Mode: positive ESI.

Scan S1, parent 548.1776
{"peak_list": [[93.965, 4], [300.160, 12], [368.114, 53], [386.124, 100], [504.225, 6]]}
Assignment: Neutral losses: C6H10O5 to 386.124, C6H12O6 to 368.114. Formula candidates: C26H30NO12+ (score 0.36, explains 82%). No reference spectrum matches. It comes off at 3.5 min.

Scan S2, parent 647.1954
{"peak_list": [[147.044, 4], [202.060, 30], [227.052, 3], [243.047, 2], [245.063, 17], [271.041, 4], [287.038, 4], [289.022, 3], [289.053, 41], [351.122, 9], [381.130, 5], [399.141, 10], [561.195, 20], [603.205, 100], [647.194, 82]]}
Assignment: Ion C29H36NaO15+, likely [M+Na]+ of C29H36O15; structure open. It comes off at 4.3 min.
Structure candidates for C29H36O15 [M+Na]+, most likely first: COc1cc(C=CCO)ccc1OC(CO)C(O)c1ccc(OC2OC(COC(=O)CC(=O)O)C(O)C(O)C2O)c(OC)c1 (in silico): 0.15; not listed: 0.85
Peaks: 647.194 = precursor; 603.205 = C28H36NaO13+ (CO2 lost); 561.195 = C26H34NaO12+ (C3H2O3 lost); 399.141 = C20H24NaO7+; 381.130 = C20H22NaO6+; 289.053 = C9H14NaO9+; 287.038 = C9H12NaO9+; 271.041 = C9H12NaO8+; 245.063 = C8H14NaO7+; 202.060 = C10H11NaO3+•

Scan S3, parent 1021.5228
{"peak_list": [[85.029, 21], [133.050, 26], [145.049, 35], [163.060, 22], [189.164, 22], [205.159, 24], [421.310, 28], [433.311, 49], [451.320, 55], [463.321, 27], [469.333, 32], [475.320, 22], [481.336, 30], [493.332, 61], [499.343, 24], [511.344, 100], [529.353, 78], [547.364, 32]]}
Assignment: Tentative composition C49H81O22+. It comes off at 4.5 min.
Peaks: 511.344 = C32H47O5+; 499.343 = C31H47O5+; 493.332 = C32H45O4+; 481.336 = C24H49O9+; 475.320 = C32H43O3+; 469.333 = C30H45O4+; 463.321 = C31H43O3+; 451.320 = C30H43O3+; 433.311 = C30H41O2+; 421.310 = C29H41O2+; 163.060 = C6H11O5+; 145.049 = C6H9O4+; 133.050 = C5H9O4+; 85.029 = C4H5O2+

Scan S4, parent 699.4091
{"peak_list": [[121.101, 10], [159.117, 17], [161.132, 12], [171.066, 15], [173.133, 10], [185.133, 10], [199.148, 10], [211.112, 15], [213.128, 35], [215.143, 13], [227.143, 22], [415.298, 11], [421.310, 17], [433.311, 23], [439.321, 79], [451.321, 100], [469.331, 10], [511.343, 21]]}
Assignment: Tentative composition C40H59O10+. It comes off at 6.3 min.
Peaks: 511.343 = C32H47O5+ (C8H12O5 lost); 469.331 = C30H45O4+; 451.321 = C30H43O3+; 439.321 = C29H43O3+; 433.311 = C30H41O2+; 421.310 = C29H41O2+; 415.298 = C30H39O+; 227.143 = C16H19O+; 215.143 = C15H19O+; 213.128 = C15H17O+; 211.112 = C15H15O+; 199.148 = C15H19+; 185.133 = C14H17+; 171.066 = C8H11O4+

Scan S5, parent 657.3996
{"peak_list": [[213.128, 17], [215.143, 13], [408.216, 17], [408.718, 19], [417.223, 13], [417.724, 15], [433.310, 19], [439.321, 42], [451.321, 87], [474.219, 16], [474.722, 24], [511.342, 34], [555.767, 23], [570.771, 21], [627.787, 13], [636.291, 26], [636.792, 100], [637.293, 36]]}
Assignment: Tentative composition C38H57O9+. Some main peaks are unassigned, so the spectrum may be mixed. It comes off at 6.1 min.

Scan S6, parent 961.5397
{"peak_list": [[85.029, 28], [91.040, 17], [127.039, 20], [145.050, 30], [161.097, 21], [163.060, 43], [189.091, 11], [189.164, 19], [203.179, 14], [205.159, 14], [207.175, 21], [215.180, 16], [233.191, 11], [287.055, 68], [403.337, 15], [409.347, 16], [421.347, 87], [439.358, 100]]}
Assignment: Tentative composition C48H81O19+. It comes off at 4.9 min.
Peaks: 439.358 = C30H47O2+; 421.347 = C30H45O+; 409.347 = C29H45O+; 403.337 = C30H43+; 287.055 = C15H11O6+; 233.191 = C16H25O+; 215.180 = C16H23+; 207.175 = C14H23O+; 203.179 = C15H23+; 189.091 = C12H13O2+; 163.060 = C6H11O5+; 161.097 = C11H13O+; 145.050 = C6H9O4+; 127.039 = C6H7O3+; 91.040 = C3H7O3+; 85.029 = C4H5O2+

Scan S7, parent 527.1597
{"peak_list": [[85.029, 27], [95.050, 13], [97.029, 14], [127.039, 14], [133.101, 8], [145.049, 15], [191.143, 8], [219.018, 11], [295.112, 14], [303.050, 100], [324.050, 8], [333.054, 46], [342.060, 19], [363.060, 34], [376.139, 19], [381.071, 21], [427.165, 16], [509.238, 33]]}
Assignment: Small ions: 127.039 C6H7O3+, 97.029 C5H5O2+, 95.050 C6H7O+, 85.029 C4H5O2+. Formula: undetermined. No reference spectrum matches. It comes off at 3.9 min.

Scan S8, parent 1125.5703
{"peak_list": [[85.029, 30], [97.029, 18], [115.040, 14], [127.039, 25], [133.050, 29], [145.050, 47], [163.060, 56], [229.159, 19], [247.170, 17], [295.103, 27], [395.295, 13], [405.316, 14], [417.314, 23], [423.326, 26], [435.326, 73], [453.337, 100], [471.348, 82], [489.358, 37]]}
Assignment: Tentative composition C53H89O25+. It comes off at 4.4 min.
Peaks: 489.358 = C30H49O5+; 471.348 = C30H47O4+; 453.337 = C30H45O3+; 435.326 = C30H43O2+; 423.326 = C29H43O2+; 417.314 = C30H41O+; 405.316 = C29H41O+; 395.295 = C27H39O2+; 295.103 = C11H19O9+; 247.170 = C16H23O2+; 229.159 = C16H21O+; 163.060 = C6H11O5+; 145.050 = C6H9O4+; 133.050 = C5H9O4+; 127.039 = C6H7O3+; 115.040 = C5H7O3+; 97.029 = C5H5O2+; 85.029 = C4H5O2+

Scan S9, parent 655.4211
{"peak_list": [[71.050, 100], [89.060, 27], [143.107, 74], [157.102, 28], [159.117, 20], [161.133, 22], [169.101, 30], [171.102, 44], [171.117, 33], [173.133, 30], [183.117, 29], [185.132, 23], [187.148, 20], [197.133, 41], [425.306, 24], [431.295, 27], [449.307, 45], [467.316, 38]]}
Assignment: Formula candidates: C39H59O8+ (score 0.62, explains 100%). The first would be C39H58O8 as [M+H]+. Assuming C39H59O8+: peaks explained: 467.316 C30H43O4+, 449.307 C30H41O3+, 431.295 C30H39O2+, 425.306 C28H41O3+, 197.133 C15H17+, 185.132 C14H17+, 183.117 C14H15+, 171.117 C13H15+, 171.102 C9H15O3+, 169.101 C13H13+, 157.102 C12H13+, 143.107 C8H15O2+, 71.050 C4H7O+. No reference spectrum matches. It comes off at 6.3 min.

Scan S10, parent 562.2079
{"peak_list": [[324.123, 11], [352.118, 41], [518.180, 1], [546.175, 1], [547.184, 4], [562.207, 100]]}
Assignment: Formula candidates: C31H32NO9+ (score 0.47, explains 94%). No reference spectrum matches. It comes off at 5.3 min.

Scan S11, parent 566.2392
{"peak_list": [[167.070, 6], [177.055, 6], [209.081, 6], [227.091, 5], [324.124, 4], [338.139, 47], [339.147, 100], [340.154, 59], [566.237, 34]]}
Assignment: Formula candidates: C31H36NO9+ (score 0.56, explains 100%). Assuming C31H36NO9+: main product ions: 340.154 C20H22NO4+, 338.139 C20H20NO4+, 227.091 C11H15O5+, 209.081 C11H13O4+, 177.055 C10H9O3+, 167.070 C9H11O3+. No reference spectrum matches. It comes off at 4.5 min.

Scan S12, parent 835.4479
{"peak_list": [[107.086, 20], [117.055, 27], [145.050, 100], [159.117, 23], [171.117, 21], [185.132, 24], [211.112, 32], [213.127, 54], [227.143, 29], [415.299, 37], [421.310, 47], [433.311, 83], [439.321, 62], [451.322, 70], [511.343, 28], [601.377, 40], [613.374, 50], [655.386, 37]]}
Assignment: Tentative composition C44H67O15+. It comes off at 5.3 min.
Peaks: 655.386 = C38H55O9+ (C6H12O6 lost); 613.374 = C36H53O8+; 601.377 = C35H53O8+; 511.343 = C32H47O5+; 451.322 = C30H43O3+; 439.321 = C29H43O3+; 433.311 = C30H41O2+; 421.310 = C29H41O2+; 415.299 = C30H39O+; 227.143 = C16H19O+; 213.127 = C15H17O+; 211.112 = C15H15O+; 185.132 = C14H17+; 171.117 = C13H15+; 145.050 = C6H9O4+; 117.055 = C5H9O3+; 107.086 = C8H11+

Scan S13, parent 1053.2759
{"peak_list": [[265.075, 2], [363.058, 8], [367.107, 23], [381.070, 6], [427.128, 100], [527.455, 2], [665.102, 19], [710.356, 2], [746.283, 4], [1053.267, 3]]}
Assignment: Tentative composition C46H53O28+. Another ion of the same compound would help confirm this. It comes off at 3.9 min.
Peaks: 1053.267 = precursor; 427.128 = C12H27O16+; 367.107 = C10H23O14+

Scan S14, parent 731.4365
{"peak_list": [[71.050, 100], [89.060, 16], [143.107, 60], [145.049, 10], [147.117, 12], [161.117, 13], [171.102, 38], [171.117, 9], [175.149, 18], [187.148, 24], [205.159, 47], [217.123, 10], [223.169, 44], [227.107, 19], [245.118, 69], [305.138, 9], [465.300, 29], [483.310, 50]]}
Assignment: Ion C41H63O11+, likely [M+H]+ of C41H62O11; structure open. It comes off at 6.0 min.
Peaks: 483.310 = C30H43O5+; 465.300 = C30H41O4+; 305.138 = C17H21O5+; 245.118 = C15H17O3+; 227.107 = C15H15O2+; 223.169 = C14H23O2+; 217.123 = C14H17O2+; 175.149 = C13H19+; 171.117 = C13H15+; 171.102 = C9H15O3+; 145.049 = C6H9O4+; 143.107 = C8H15O2+; 71.050 = C4H7O+

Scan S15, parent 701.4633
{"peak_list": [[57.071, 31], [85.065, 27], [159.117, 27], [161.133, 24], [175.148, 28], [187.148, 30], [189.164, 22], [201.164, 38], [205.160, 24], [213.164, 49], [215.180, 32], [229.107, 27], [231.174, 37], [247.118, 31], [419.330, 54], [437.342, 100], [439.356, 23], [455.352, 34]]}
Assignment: Tentative composition C41H65O9+. It comes off at 6.0 min.
Peaks: 455.352 = C30H47O3+; 439.356 = C30H47O2+; 437.342 = C30H45O2+; 419.330 = C30H43O+; 247.118 = C11H19O6+; 231.174 = C16H23O+; 229.107 = C11H17O5+; 215.180 = C16H23+; 213.164 = C16H21+; 175.148 = C13H19+; 85.065 = C5H9O+; 57.071 = C4H9+

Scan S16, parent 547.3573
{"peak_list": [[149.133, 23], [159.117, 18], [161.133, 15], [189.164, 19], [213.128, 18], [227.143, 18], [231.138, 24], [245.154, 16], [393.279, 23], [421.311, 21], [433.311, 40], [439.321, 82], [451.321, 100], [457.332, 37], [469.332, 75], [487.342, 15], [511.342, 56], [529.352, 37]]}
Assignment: Formula: undetermined. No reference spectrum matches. It comes off at 5.0 min.

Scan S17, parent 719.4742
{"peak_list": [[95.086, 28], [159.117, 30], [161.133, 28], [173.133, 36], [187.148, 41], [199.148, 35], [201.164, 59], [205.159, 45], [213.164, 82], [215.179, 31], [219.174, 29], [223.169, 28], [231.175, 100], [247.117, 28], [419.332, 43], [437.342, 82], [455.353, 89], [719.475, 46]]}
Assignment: Tentative composition C41H67O10+. It comes off at 6.0 min.
Peaks: 719.475 = precursor; 455.353 = C30H47O3+; 437.342 = C30H45O2+; 419.332 = C30H43O+; 247.117 = C11H19O6+; 231.175 = C16H23O+; 223.169 = C14H23O2+; 219.174 = C15H23O+; 215.179 = C16H23+; 213.164 = C16H21+; 199.148 = C15H19+; 95.086 = C7H11+

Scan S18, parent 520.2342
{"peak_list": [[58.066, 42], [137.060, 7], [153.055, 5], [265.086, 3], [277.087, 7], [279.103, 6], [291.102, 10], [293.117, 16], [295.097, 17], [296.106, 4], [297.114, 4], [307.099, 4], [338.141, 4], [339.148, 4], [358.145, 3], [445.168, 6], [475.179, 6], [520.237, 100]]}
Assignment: Small ions: 153.055 C8H9O3+, 58.066 C3H8N+. Formula: undetermined. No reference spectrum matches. It comes off at 4.5 min.

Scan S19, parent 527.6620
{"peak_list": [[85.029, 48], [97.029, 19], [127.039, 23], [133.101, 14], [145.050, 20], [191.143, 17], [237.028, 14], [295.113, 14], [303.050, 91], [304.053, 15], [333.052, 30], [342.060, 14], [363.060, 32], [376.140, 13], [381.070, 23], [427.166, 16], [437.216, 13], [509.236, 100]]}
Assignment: Small ions: 97.029 C5H5O2+, 85.029 C4H5O2+. Formula: undetermined. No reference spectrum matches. It comes off at 3.9 min.

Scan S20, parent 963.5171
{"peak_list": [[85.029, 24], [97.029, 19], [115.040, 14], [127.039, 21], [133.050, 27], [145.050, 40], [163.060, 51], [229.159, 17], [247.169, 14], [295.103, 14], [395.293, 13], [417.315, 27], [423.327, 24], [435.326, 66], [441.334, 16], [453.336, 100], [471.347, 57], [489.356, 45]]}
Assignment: Tentatively CC1(C)CC2C3=CCC4C5(C)CCC(OC6OC(COC7OCC(O)C(O)C7O)C(O)C(O)C6OC6OC(CO)C(O)C(O)C6O)C(C)(C)C5CCC4(C)C3(C)C(O)C(O)C2(CO)C(O)C1O or a related isomer (C47H78O20, [M+H]+). It comes off at 4.7 min.
Peaks: 489.356 = C30H49O5+; 471.347 = C30H47O4+; 453.336 = C30H45O3+; 435.326 = C30H43O2+; 423.327 = C29H43O2+; 417.315 = C30H41O+; 395.293 = C27H39O2+; 295.103 = C11H19O9+; 247.169 = C16H23O2+; 229.159 = C16H21O+; 163.060 = C6H11O5+; 145.050 = C6H9O4+; 133.050 = C5H9O4+; 127.039 = C6H7O3+; 115.040 = C5H7O3+; 97.029 = C5H5O2+; 85.029 = C4H5O2+

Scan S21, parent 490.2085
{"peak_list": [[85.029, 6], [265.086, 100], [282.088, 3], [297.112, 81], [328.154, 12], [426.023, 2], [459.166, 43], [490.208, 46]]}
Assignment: Ion C25H32NO9+, likely [M+H]+ of C25H31NO9; structure open. A better scan would help confirm this. It comes off at 3.5 min.
Peaks: 490.208 = precursor; 459.166 = C24H27O9+ (CH5N lost); 328.154 = C19H22NO4+ (C6H10O5 lost); 297.112 = C18H17O4+ (C7H15NO5 lost); 265.086 = C17H13O3+; 85.029 = C4H5O2+

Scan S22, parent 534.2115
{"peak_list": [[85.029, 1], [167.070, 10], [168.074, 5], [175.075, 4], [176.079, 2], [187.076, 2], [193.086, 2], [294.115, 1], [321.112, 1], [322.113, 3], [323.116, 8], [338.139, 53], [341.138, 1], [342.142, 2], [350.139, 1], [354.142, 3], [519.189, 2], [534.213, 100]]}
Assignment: Tentative composition C30H32NO8+. It comes off at 4.7 min.
Peaks: 534.213 = precursor; 338.139 = C20H20NO4+ (C10H12O4 lost); 323.116 = C19H17NO4+•; 175.075 = C11H11O2+; 167.070 = C9H11O3+

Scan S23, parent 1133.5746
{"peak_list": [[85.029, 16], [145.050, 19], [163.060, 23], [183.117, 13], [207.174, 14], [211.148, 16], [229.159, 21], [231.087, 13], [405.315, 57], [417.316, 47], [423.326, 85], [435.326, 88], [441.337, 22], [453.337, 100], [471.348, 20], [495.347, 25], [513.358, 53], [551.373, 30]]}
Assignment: Tentatively CCC(C)C(=O)OC1C(OC(C)=O)C2(CO)C(O)CC3(C)C(=CCC4C5(C)CCC(OC6OC(C(=O)O)C(OC7OC(CO)C(O)C(O)C7O)C(O)C6OC6OC(CO)C(O)C(O)C6O)C(C)(CO)C5CCC43C)C2CC1(C)C or a related isomer (C55H88O24, [M+H]+). It comes off at 6.0 min.
Peaks: 513.358 = C32H49O5+; 495.347 = C32H47O4+; 471.348 = C30H47O4+; 453.337 = C30H45O3+; 441.337 = C29H45O3+; 435.326 = C30H43O2+; 423.326 = C29H43O2+; 417.316 = C30H41O+; 405.315 = C29H41O+; 231.087 = C10H15O6+; 229.159 = C16H21O+; 211.148 = C16H19+; 207.174 = C14H23O+; 183.117 = C14H15+; 163.060 = C6H11O5+; 145.050 = C6H9O4+; 85.029 = C4H5O2+

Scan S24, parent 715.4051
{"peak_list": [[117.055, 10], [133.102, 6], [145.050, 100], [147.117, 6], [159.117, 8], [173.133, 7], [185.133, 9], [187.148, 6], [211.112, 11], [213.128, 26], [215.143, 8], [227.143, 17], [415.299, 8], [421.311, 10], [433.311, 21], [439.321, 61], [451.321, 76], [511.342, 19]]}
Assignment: Tentative composition C40H59O11+. It comes off at 6.0 min.
Structure candidates for C40H58O11 [M+H]+, most likely first: C=C1CC2CCC34CC5OC6C(OC7CCC(CC(=O)CC8C(CC9OC(CCC1O2)CC(C)C9=C)OC(CC(O)CO)C8C)OC7C6O3)C5O4: 0.13; not listed: 0.87
Peaks: 511.342 = C32H47O5+; 451.321 = C30H43O3+; 439.321 = C29H43O3+; 433.311 = C30H41O2+; 421.311 = C29H41O2+; 415.299 = C30H39O+; 227.143 = C16H19O+; 215.143 = C15H19O+; 213.128 = C15H17O+; 211.112 = C15H15O+; 185.133 = C14H17+; 145.050 = C6H9O4+; 117.055 = C5H9O3+

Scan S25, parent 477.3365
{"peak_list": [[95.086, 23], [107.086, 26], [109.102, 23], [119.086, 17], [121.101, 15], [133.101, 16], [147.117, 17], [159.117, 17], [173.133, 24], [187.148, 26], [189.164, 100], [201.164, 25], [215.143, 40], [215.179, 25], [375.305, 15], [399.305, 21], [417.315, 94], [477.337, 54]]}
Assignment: Tentative composition C32H45O3+. It comes off at 6.1 min.
Peaks: 477.337 = precursor; 417.315 = C30H41O+ (C2H4O2 lost); 399.305 = C30H39+ (C2H6O3 lost); 375.305 = C28H39+ (C4H6O3 lost); 215.179 = C16H23+; 215.143 = C15H19O+; 119.086 = C9H11+; 109.102 = C8H13+; 107.086 = C8H11+; 95.086 = C7H11+

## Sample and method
Organism: Jeffersonia diphylla
Mass spectrometer: Orbitrap Fusion
Sample: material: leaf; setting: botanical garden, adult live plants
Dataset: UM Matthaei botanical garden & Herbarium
